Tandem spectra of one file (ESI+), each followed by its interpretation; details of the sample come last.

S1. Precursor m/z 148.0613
61.010:12 62.012:5 74.023:7[C2H4NO2+ loss of C3H6O2] 84.044:100[C4H6NO+ loss of CH2O2 + H2O] 87.027:8 102.056:13[C4H8NO2+ loss of CH2O2]
Call: [M+H]+ of C5H9NO4; best candidate, uncertain: glutamic acid, NC(CCC(=O)O)C(=O)O. Likely class: Carboxylic acids and derivatives. Confidence 0.55. Retention 0.3 min.
Structure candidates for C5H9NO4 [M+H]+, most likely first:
glutamic acid, NC(CCC(=O)O)C(=O)O (0.55)
4-Hydroxyglutamate semialdehyde, NC(CC(O)C=O)C(=O)O (0.06)
threo-beta-Methylaspartic acid, CC(C(=O)O)C(N)C(=O)O (0.06)
something else (0.33)

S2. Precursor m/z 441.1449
107.049:10[C7H7O+] 120.081:23[C8H10N+] 122.060:77[C7H8NO+] 126.055:10[C6H8NO2+] 127.085:11 128.054:29[C6H10NS+] 138.056:34[C7H8NO2+] 144.067:11[C6H10NO3+] 166.087:9[C9H12NO2+] 168.067:14[C8H10NO3+] 174.059:62[C7H12NO2S+] 179.082:56[C9H11N2O2+] 181.044:100[C8H9N2OS+] 186.080:13 189.071:66 190.073:10 191.084:16[C10H11N2O2+] 206.094:13[C10H12N3O2+] 268.076:26[C11H14N3O3S+] 275.067:9 276.111:8 323.108:22[C15H19N2O4S+]
Call: Likely formula C18H24N4O7S ([M+H]+, ion C18H25N4O7S+). Likely class: Carboxylic acids and derivatives. Confidence 0.86. Retention 0.5 min.

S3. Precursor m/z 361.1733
86.060:37[C4H8NO+] 86.097:54[C5H12N+] 116.073:13 129.105:11 133.063:16[C4H9N2O3+] 143.084:11[C6H11N2O2+] 143.118:23[C7H15N2O+] 155.084:8[C7H11N2O2+] 155.122:13 156.103:9[C8H14NO2+] 171.076:11[C7H11N2O3+] 171.114:10[C8H15N2O2+] 173.056:29[C6H9N2O4+] 183.114:16[C9H15N2O2+] 184.097:9[C9H14NO3+] 189.088:66[C7H13N2O4+] 189.126:10 201.124:100[C9H17N2O3+] 203.104:11[C8H15N2O4+] 216.102:11[C13H14NO2+] 225.091:9 240.138:9
Call: Tentative composition C14H25N4O7+. Confidence 0.54. Retention 0.6 min.

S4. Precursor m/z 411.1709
97.039:6[C4H5N2O+] 100.040:8[C4H6NO2+] 107.047:16[C2H7N2O3+] 116.072:8[C5H10NO2+] 122.060:94[C7H8NO+] 123.061:12 126.039:6 128.054:23[C6H10NS+] 130.052:6[C5H8NO3+] 136.076:6[C8H10NO+] 160.043:25[C6H10NO2S+] 163.087:11[C9H11N2O+] 174.058:58[C7H12NO2S+] 175.060:7 189.071:100 191.085:33 193.098:42[C10H13N2O2+] 229.067:9 277.102:7[C14H17N2O2S+] 305.094:11 323.108:61[C15H19N2O4S+ loss of C3H8N2O] 340.132:8[C15H22N3O4S+ loss of C3H5NO]
Call: Tentative composition C18H27N4O5S+. Confidence 0.58. Retention 0.6 min.
Structure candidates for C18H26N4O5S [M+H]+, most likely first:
CC(N)C(=O)NC(C(=O)NCC1NC(C(=O)O)C(C)(C)S1)c1ccc(O)cc1 (in silico) (0.11)
something else (0.89)

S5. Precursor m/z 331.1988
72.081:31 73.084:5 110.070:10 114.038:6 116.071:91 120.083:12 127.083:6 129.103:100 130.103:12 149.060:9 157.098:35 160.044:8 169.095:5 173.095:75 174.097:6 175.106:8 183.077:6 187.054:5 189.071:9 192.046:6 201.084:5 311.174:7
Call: Small ions: 116.071 C5H10NO2+, 72.081 C4H10N+. Formula candidates: C14H27N4O5+ (score 0.10, explains 68%). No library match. Retention 0.7 min.

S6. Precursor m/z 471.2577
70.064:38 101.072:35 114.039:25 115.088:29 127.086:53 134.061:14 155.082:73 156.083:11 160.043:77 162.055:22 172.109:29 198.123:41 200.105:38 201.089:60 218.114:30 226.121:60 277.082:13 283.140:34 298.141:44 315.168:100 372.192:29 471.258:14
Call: Small ions: 115.088 C5H11N2O+, 101.072 C4H9N2O+, 70.064 C4H8N+. No formula scored well. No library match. Retention 0.7 min.

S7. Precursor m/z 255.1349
82.066:5[C5H8N+] 84.081:17[C5H10N+] 94.064:6[C6H8N+] 106.064:4 107.050:3 114.037:7 120.082:20[C8H10N+] 122.061:7[C7H8NO+] 131.086:3 132.081:7[C9H10N+] 133.090:8 134.060:4 134.095:5[C9H12N+] 143.074:9 146.095:4 148.113:100[C10H14N+] 149.117:9 158.097:13[C11H12N+ loss of CH7NO4] 160.041:6[C9H6NO2+ loss of C3H13NO2] 163.123:8[C10H15N2+ loss of C2H4O4] 175.124:22[C11H15N2+ loss of CH4O4] 176.107:3
Call: Likely formula C12H18N2O4 ([M+H]+, ion C12H19N2O4+). Confidence 0.90. Retention 0.7 min.
Structure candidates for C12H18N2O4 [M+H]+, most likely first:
pyrraline, NC(CCCCn1c(C=O)ccc1CO)C(=O)O (0.30)
something else (0.70)

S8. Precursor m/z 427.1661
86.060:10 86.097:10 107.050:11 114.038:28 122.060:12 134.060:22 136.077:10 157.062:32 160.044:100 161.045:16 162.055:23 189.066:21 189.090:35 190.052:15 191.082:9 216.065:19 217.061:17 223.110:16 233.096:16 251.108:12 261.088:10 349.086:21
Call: Small ions: 86.097 C5H12N+, 86.060 C4H8NO+. No formula scored well. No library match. Retention 0.8 min.

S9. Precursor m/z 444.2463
70.063:12 72.080:6[C4H10N+] 86.059:8 114.038:7 127.087:4[C6H11N2O+] 129.103:6[C6H13N2O+] 134.059:5 143.120:6[C7H15N2O+] 155.082:12[C7H11N2O2+] 157.098:10[C7H13N2O2+] 159.077:11[C6H11N2O3+] 160.043:20 162.052:4 171.079:4 188.067:5[C6H10N3O4+] 189.089:100[C7H13N2O4+] 190.092:12 243.047:4 256.129:18[C11H18N3O4+] 257.136:4 274.141:28[C11H20N3O5+] 275.067:5
Call: Tentative composition C19H34N5O7+. Confidence 0.50. Retention 0.9 min.

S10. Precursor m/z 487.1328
114.037:18[C5H8NS+] 130.052:6[C5H8NO3+] 160.012:6 160.043:100[C6H10NO2S+] 161.047:13 162.055:12[C9H8NO2+] 169.063:7[C7H9N2O3+] 189.069:9 190.049:6 191.083:7[C10H11N2O2+] 217.061:17 243.109:7[C9H15N4O4+] 245.097:6 255.047:6 291.099:20 293.059:7 294.044:6 309.103:6 319.094:7 332.060:8 349.089:13 350.086:5
Call: Tentative composition C19H27N4O7S2+. Confidence 0.69. Retention 1.0 min.

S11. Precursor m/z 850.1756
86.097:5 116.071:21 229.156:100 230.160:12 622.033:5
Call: Small ions: 116.071 C5H10NO2+, 86.097 C5H12N+. No formula scored well. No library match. Retention 1.1 min.

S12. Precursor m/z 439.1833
70.064:21[C4H8N+] 107.050:13[C7H7O+] 116.070:21[C5H10NO2+] 120.081:100[C8H10N+] 126.057:13[C6H8NO2+] 136.076:52[C8H10NO+] 137.078:10 171.078:9[C7H11N2O3+] 189.079:16[C9H9N4O+] 195.078:38[C9H11N2O3+] 207.114:21[C11H15N2O2+] 209.056:9[C9H9N2O4+] 213.071:27 213.125:47[C10H17N2O3+] 214.127:10 223.073:24[C10H11N2O4+] 223.110:44[C11H15N2O3+] 224.112:14 239.108:21[C16H15O2+] 242.098:17 277.103:12[C10H17N2O7+] 348.144:16
Call: Tentative composition C19H27N4O8+. Confidence 0.69. Retention 1.2 min.
Structure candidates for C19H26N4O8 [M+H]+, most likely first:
NC(CCC(=O)O)C(=O)NC(CO)C(=O)NC(Cc1ccccc1)C(=O)NCC(=O)O (in silico) (0.17)
something else (0.83)

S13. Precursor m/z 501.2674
70.064:14[C4H8N+] 72.080:23[C4H10N+] 86.060:21[C4H8NO+] 86.096:4[C5H12N+] 127.087:13[C6H11N2O+] 129.103:100[C6H13N2O+] 130.105:8 155.082:63[C7H11N2O2+] 156.085:7 157.098:80[C7H13N2O2+] 158.101:10 169.098:5[C8H13N2O2+] 175.108:6[C7H15N2O3+] 183.151:6[C10H19N2O+] 189.088:84 214.120:46[C9H16N3O3+] 215.123:6 226.157:8[C11H20N3O2+] 254.152:14[C12H20N3O3+] 267.184:11 285.193:9[C13H25N4O3+] 329.183:23[C14H25N4O5+]
Call: Likely formula C21H36N6O8 ([M+H]+, ion C21H37N6O8+). Confidence 0.88. Retention 1.3 min.
Structure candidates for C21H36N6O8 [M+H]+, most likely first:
CC(C)C(NC(=O)CN)C(=O)NCC(=O)NC(C(=O)N1CC(O)CC1C(=O)NCC(=O)O)C(C)C (in silico) (0.14)
something else (0.86)

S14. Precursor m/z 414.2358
70.064:12[C4H8N+] 86.096:22[C5H12N+] 129.064:4 173.093:100[C7H13N2O3+] 174.097:16 286.177:6[C13H24N3O4+]
Call: Tentative composition C18H32N5O6+. Confidence 0.72. Retention 1.7 min.

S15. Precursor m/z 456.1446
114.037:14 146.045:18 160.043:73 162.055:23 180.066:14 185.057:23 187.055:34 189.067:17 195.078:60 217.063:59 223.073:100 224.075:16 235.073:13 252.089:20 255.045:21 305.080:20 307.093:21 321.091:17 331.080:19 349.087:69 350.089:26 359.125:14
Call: Formula candidates: C19H26N3O8S+ (score 0.12, explains 100%). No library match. Retention 2.1 min.

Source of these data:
Source: Acinonyx jubatus
MS platform: maXis
Preparation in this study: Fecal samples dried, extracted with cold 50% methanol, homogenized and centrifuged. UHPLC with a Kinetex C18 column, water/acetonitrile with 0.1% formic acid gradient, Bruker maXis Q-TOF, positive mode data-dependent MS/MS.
Sample: material: feces; treatment: beef-only diet; method: C18 UHPLC, maXis Q-TOF, positive mode; extract: 50% methanol
Title: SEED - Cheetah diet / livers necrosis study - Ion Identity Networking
Keywords: cheetah, liver, diet, food, fecal
